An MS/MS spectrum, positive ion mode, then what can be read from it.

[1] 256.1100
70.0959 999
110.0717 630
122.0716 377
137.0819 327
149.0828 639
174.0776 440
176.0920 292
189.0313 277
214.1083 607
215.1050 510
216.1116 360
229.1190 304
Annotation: Likely inorganic or metal-containing ion. A better scan would help confirm this. RT = 12.0 min

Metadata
Source given for the study: chemicals
Instrument: Q Exactive Plus
This injection: material: cyclobenzaprine; setting: Metal surface; time: 45 min; dose: 0.00005 uM
Dataset: Swabbing Project Massive Documents data
